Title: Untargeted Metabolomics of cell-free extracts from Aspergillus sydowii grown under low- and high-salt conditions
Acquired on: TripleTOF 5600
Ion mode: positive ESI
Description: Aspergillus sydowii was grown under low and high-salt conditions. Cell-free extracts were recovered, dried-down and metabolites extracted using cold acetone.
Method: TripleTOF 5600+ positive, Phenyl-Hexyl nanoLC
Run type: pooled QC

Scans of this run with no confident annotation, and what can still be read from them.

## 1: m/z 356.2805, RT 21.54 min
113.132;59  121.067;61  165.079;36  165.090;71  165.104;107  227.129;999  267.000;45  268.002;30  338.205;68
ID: Ion C20H38NO4+, likely [M+NH4]+ of C20H34O4; structure open. A better scan would help confirm this.
Peak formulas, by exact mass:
- 227.129 C12H19O4+
- 113.132 C8H17+
Candidates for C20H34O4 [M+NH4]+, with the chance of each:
- CC(C)(C)CC(C)(C)c1ccc(OCCOCCOCCO)cc1, p=0.45
- CCCCCC(C)(C)c1ccc(OCCOCCOCCO)cc1, p=0.04
- other, p=0.51

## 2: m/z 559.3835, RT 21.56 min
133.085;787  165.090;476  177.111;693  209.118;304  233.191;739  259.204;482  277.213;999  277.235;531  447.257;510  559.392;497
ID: Ion formula C30H55O9+; adduct and structure open. Another ion of the same compound would help confirm this.
Peak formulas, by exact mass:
- 447.257 C22H39O9+
- 259.204 C18H27O+
- 233.191 C16H25O+
- 209.118 C12H17O3+
- 165.090 C10H13O2+
- 133.085 C6H13O3+

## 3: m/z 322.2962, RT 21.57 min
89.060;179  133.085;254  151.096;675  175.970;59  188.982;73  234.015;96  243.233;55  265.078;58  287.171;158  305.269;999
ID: Ion formula probably C17H40NO4+. Another ion of the same compound would help confirm this.
Peak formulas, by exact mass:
- 305.269 C17H37O4+ (NH3 lost)
- 243.233 C15H31O2+ (C2H9NO2 lost)
- 151.096 C6H15O4+

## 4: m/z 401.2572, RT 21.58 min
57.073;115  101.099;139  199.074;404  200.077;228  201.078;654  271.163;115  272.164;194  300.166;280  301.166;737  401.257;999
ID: Ion formula C18H40O7P+; adduct and structure open. The selected precursor is its M+2 isotope peak.

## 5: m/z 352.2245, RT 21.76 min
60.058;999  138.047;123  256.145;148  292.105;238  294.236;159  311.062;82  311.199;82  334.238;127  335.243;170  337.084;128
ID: Tentative formulas, best first: C23H30NO2+ 0.30; C16H35NO5P+ 0.18. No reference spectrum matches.

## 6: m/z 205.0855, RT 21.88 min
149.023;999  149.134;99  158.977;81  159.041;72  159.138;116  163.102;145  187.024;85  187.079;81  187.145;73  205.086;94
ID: Ion C12H13O3+, likely [M+H]+ of C12H12O3; structure open.
Peak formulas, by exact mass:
- 205.086 precursor
- 149.023 C8H5O3+ (C4H8 lost)

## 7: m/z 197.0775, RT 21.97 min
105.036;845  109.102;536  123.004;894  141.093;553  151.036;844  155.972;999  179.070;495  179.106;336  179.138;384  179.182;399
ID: Ion formula probably C8H14NaO4+. This spectrum alone may not be enough to confirm it.

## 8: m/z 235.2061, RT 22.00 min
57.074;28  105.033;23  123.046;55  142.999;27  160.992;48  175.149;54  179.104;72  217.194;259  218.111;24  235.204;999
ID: Tentative formulas, best first: C16H27O+ 0.79. If C16H27O+: fragment formulas: 217.194 C16H25+, 175.149 C13H19+. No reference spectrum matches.

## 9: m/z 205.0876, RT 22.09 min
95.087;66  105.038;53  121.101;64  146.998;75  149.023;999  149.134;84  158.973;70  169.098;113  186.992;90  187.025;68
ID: Low-mass fragments fit 95.087 C7H11+. No confident formula. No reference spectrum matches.

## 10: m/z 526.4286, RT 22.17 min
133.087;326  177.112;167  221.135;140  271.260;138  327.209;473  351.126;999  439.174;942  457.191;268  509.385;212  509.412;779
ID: Ion formula probably C27H60NO8+. This spectrum alone may not be enough to confirm it. Some main peaks are unassigned, so the spectrum may be mixed.

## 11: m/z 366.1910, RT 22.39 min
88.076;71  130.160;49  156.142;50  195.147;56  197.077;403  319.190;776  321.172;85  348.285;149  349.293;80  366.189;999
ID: Precursor loses CH3NO to 321.172. Low-mass fragments fit 130.160 C8H20N+, 88.076 C4H10NO+. No confident formula. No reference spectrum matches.

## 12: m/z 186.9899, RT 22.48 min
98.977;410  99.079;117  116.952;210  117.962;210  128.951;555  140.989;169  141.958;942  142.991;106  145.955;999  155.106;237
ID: Reads as inorganic or metal-containing ion.

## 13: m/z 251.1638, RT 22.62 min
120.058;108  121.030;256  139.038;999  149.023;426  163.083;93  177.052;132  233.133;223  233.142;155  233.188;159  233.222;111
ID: Ion C15H23O3+, likely [M+H]+ of C15H22O3; structure open.

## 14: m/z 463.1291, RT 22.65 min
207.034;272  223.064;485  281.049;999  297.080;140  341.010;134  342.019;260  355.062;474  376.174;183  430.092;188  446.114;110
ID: Reads as siloxane background ion.

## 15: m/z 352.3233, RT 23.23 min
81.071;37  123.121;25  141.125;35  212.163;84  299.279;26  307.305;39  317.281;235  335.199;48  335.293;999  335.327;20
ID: Tentative formulas, best first: C22H42NO2+ 0.69. If right, neutral C22H41NO2, [M+H]+. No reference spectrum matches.

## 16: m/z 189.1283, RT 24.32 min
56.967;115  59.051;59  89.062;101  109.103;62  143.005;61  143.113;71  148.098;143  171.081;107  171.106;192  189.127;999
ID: No confident formula. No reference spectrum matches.

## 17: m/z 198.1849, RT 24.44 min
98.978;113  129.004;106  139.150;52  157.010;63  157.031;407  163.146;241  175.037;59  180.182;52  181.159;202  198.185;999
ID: Ion formula probably C12H24NO+.

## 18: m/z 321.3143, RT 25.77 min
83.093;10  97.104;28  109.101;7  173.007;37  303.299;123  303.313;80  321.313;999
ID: Ion formula probably C22H41O+. Another ion of the same compound would help confirm this.

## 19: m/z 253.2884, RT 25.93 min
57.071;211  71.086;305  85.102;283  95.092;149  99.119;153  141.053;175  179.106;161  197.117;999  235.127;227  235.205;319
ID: Ion formula probably C18H37+.

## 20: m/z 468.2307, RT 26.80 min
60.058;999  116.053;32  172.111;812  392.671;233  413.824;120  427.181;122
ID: Tentative formulas, best first: C26H34N3O3S+ 0.13. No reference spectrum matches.
